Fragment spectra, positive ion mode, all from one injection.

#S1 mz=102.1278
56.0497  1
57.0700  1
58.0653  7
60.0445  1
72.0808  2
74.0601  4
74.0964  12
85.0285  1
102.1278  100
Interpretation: Losses from the precursor: C2H4 to 74.0964. Assigned ions: 74.0964 C4H12N+, 58.0653 C3H8N+. [M+H]+ of C6H15N, probably Triethylamine, CCN(CC)CC. Likely class: Organonitrogen compounds. RT = 915 s.
Possible structures for C6H15N [M+H]+ (probability): Triethylamine, CCN(CC)CC, p=75% | not listed, p=25%

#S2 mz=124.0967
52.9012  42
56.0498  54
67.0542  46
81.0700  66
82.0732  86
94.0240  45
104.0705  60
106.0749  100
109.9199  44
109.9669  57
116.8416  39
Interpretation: Ion formula probably C4H14NO3+. This scan alone may not settle the call. RT = 916 s

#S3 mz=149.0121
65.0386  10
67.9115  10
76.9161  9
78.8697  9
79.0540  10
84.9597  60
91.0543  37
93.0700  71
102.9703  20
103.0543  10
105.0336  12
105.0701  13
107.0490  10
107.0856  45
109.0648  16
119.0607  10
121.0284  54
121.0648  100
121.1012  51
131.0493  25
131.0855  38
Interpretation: Losses from the precursor: C2H6O to 102.9703. RT = 917 s

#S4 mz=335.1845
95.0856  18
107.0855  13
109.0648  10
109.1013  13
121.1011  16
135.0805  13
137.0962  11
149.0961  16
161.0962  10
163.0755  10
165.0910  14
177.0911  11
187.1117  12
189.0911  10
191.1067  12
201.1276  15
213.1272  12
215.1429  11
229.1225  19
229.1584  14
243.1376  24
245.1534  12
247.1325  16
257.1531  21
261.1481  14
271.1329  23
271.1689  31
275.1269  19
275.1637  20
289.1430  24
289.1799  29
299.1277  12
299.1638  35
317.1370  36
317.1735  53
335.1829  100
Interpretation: Losses from the precursor: H2O to 317.1735, 2 H2O to 299.1638, CH2O2 to 289.1799, CH2O2 + H2O to 271.1689. Low-mass fragments fit 149.0961 C10H13O+, 135.0805 C9H11O+, 121.1011 C9H13+, 109.1013 C8H13+, 95.0856 C7H11+. RT = 917 s

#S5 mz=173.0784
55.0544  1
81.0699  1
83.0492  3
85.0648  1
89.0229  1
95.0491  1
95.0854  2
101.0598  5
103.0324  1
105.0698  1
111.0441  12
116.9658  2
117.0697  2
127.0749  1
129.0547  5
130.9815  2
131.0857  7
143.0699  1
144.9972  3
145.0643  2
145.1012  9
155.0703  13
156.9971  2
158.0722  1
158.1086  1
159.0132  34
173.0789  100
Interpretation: Low-mass fragments fit 129.0547 C6H9O3+, 101.0598 C5H9O2+. RT = 918 s

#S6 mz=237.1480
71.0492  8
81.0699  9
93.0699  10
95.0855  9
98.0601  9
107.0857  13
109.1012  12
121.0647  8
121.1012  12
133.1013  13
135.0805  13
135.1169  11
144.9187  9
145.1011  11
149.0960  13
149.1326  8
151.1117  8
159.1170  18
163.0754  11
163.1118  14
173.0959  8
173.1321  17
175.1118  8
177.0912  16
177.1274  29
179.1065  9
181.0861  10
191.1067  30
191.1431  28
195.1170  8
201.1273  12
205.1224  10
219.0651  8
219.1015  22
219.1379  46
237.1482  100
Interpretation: Losses from the precursor: H2O to 219.1379, CH2O2 to 191.1431, C2H6O to 191.1067, C2H4O2 to 177.1274. Main product ions: 219.1379 C14H19O2+, 191.1067 C12H15O2+, 177.1274 C12H17O+. Likely formula C14H20O3 ([M+H]+, ion C14H21O3+). RT = 918 s

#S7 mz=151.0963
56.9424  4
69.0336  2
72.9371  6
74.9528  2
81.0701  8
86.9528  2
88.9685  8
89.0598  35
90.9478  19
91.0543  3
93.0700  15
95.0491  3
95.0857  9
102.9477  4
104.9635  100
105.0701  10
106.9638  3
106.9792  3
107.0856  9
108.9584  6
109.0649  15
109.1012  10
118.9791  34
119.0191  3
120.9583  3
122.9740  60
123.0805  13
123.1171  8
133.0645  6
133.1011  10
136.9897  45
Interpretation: Likely formula C6H14O4 ([M+H]+, ion C6H15O4+). Much of the strong signal is not assigned to this ion. RT = 919 s

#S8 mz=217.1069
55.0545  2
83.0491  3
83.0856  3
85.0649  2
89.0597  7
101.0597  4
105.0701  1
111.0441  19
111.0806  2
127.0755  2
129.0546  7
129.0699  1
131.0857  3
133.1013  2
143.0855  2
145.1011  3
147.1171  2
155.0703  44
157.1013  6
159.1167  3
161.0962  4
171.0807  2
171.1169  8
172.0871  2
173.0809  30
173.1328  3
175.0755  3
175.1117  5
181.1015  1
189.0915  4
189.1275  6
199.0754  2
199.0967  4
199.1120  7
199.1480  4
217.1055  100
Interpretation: Ranked ion formulas (unconfirmed): C10H17O5+ (58% of fragment height). Top candidate: [M+H]+ of C10H16O5. Under C10H17O5+: assigned ions: 173.0809 C8H13O4+, 155.0703 C8H11O3+. RT = 919 s

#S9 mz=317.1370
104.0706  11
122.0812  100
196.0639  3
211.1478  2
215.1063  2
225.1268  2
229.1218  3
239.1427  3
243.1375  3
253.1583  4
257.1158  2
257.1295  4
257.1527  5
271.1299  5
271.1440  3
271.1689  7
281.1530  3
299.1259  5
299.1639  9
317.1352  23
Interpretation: Ion formula probably C16H22NaO5+. Another ion of the same compound would help confirm this. Much of the strong signal is not assigned to this ion. RT = 921 s

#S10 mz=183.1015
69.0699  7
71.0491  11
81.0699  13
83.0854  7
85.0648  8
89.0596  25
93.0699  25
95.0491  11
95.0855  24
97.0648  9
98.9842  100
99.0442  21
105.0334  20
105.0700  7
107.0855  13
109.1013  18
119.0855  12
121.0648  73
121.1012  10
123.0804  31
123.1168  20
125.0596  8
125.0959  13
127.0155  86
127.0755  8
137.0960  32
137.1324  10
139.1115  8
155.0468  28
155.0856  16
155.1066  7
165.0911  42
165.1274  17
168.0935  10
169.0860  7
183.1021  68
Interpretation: Losses from the precursor: H2O to 165.0911, CH2O2 to 137.0960, C2H4O2 to 123.0804, C2H2O3 to 109.1013. Assigned ions: 165.0911 C10H13O2+, 137.0960 C9H13O+, 121.0648 C8H9O+. Likely formula C10H14O3 ([M+H]+, ion C10H15O3+). RT = 922 s

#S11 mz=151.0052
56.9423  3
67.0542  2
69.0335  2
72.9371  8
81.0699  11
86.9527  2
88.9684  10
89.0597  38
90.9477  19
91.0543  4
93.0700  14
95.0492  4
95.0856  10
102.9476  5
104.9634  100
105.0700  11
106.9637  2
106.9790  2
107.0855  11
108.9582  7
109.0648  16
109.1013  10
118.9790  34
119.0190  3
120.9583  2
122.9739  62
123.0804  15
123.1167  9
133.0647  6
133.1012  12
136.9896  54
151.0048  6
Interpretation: Reads as inorganic or metal-containing ion. RT = 922 s

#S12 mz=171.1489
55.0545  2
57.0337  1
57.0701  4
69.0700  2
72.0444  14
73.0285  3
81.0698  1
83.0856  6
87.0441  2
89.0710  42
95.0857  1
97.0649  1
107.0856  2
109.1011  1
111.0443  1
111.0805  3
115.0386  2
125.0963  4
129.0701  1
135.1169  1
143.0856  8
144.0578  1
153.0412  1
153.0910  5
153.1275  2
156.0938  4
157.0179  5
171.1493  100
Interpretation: Fragments: 89.0710 C3H9N2O+, 72.0444 C3H6NO+. Tentatively 3-Cyclohexyl-1,1-dimethylurea, CN(C)C(=O)NC1CCCCC1 or a related isomer (C9H18N2O, [M+H]+). RT = 924 s.
Possible structures for C9H18N2O [M+H]+ (probability): 3-Cyclohexyl-1,1-dimethylurea, CN(C)C(=O)NC1CCCCC1, p=32% | not listed, p=68%

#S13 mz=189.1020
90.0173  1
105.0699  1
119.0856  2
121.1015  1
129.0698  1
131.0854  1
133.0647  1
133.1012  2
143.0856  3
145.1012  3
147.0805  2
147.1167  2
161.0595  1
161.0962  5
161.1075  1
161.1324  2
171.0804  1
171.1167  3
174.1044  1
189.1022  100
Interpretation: Losses from the precursor: CO to 161.1075. Main product ions: 147.0805 C10H11O+, 133.1012 C10H13+, 133.0647 C9H9O+, 131.0854 C10H11+, 119.0856 C9H11+, 105.0699 C8H9+. Ion formula probably C11H13N2O+. RT = 925 s

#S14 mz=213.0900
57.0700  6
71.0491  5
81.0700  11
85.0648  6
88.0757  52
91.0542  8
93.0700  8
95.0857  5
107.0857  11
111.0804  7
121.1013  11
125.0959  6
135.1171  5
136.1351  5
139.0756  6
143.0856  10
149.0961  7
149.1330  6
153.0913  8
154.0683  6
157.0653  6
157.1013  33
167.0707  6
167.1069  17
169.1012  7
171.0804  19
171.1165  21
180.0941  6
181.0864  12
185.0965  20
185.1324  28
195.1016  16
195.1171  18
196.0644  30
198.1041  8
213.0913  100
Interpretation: Losses from the precursor: C2H2O to 171.0804, CO2 to 169.1012. Ion formula probably C14H13O2+. This scan alone may not settle the call. RT = 925 s

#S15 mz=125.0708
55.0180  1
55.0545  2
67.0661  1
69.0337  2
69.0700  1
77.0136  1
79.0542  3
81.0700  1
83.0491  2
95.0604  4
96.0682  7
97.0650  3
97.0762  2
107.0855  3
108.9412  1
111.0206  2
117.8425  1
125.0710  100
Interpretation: Losses from the precursor: CO to 97.0762, CH2O to 95.0604. Main product ions: 95.0604 C5H7N2+, 69.0337 C4H5O+. Likely formula C6H8N2O ([M+H]+, ion C6H9N2O+). RT = 926 s.
Possible structures for C6H8N2O [M+H]+ (probability): Cn1cnc(CC=O)c1, p=23% | 2-(3-methylimidazol-4-yl)acetaldehyde, Cn1cncc1CC=O, p=7% | not listed, p=70%

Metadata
Mass spectrometer: Q Exactive HF
Study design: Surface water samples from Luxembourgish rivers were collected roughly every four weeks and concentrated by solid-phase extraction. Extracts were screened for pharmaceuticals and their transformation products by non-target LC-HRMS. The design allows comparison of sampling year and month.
Sample metadata: material: river surface water; extract: solid-phase extraction (HLB disk), acetonitrile/water 10:90; setting: river, Luxembourg monitoring; method: LC-HRMS Q Exactive HF, positive mode
Title: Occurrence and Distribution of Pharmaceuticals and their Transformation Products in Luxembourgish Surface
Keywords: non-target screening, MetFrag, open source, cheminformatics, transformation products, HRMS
